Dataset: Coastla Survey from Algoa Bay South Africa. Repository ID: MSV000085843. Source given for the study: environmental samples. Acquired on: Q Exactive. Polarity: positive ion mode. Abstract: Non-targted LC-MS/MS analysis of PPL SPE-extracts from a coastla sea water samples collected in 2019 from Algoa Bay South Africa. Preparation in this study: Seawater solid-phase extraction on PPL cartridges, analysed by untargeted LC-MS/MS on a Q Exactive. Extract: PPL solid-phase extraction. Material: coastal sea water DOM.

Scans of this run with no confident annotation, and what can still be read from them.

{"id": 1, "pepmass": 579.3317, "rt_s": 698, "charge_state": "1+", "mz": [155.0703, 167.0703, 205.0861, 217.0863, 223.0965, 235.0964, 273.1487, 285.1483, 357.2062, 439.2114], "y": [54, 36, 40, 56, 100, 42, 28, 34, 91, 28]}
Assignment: Tentative formulas, best first: C35H47O7+ 0.63. Under C35H47O7+: peaks explained: 439.2114 C26H31O6+, 357.2062 C22H29O4+, 285.1483 C18H21O3+, 273.1487 C17H21O3+, 235.0964 C13H15O4+, 223.0965 C12H15O4+, 217.0863 C13H13O3+, 205.0861 C12H13O3+, 167.0703 C9H11O3+, 155.0703 C8H11O3+.

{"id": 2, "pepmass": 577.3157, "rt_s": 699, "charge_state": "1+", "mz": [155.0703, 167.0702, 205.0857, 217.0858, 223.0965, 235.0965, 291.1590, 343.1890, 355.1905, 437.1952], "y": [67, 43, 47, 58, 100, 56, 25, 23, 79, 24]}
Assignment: Tentative formulas, best first: C35H45O7+ 0.72. Under C35H45O7+: assigned ions: 437.1952 C26H29O6+, 355.1905 C22H27O4+, 291.1590 C17H23O4+, 235.0965 C13H15O4+, 223.0965 C12H15O4+, 217.0858 C13H13O3+, 205.0857 C12H13O3+, 167.0702 C9H11O3+, 155.0703 C8H11O3+.

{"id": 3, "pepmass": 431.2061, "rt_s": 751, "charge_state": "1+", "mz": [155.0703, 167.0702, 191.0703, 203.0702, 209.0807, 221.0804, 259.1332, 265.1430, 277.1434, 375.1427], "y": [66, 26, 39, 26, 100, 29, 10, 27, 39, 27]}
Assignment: [M+H]+ of C24H30O7, probably CCc1oc(=O)c(Cc2c(O)c(CC=C(C)C)c(O)c(C(=O)C(C)C)c2O)c(O)c1C. (p = 0.74).
Ranked candidates for C24H30O7 [M+H]+: CCc1oc(=O)c(Cc2c(O)c(CC=C(C)C)c(O)c(C(=O)C(C)C)c2O)c(O)c1C: 0.74 | something else: 0.26
Annotated peaks: m/z 155.0703 C8H11O3+ | m/z 167.0702 C9H11O3+ | m/z 191.0703 C11H11O3+ | m/z 203.0702 C12H11O3+ | m/z 209.0807 C11H13O4+ | m/z 221.0804 C12H13O4+ | m/z 259.1332 C16H19O3+ (C8H12O4 lost) | m/z 265.1430 C15H21O4+ (C9H10O3 lost) | m/z 277.1434 C16H21O4+ (C8H10O3 lost)

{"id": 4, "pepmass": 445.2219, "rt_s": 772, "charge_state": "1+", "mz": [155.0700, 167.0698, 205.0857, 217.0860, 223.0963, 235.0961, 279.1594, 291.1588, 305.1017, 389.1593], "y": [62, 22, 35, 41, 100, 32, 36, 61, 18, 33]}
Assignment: [M+H]+ of C25H32O7; best candidate, uncertain: CCc1oc(=O)c(Cc2c(O)c(CC=C(C)C)c(O)c(C(=O)C(C)CC)c2O)c(O)c1C. (p = 0.53).
Ranked candidates for C25H32O7 [M+H]+: CCc1oc(=O)c(Cc2c(O)c(CC=C(C)C)c(O)c(C(=O)C(C)CC)c2O)c(O)c1C: 0.53 | CCc1oc(=O)c(Cc2c(O)c3c(c(C(=O)C(C)CC)c2O)OC(C)(C)CC3)c(O)c1C: 0.03 | something else: 0.44
Annotated peaks: m/z 155.0700 C8H11O3+ | m/z 167.0698 C9H11O3+ | m/z 205.0857 C12H13O3+ | m/z 217.0860 C13H13O3+ | m/z 223.0963 C12H15O4+ | m/z 235.0961 C13H15O4+ | m/z 279.1594 C16H23O4+ (C9H10O3 lost) | m/z 291.1588 C17H23O4+ (C8H10O3 lost) | m/z 305.1017 C16H17O6+ (C9H16O lost) | m/z 389.1593 C21H25O7+ (C4H8 lost)
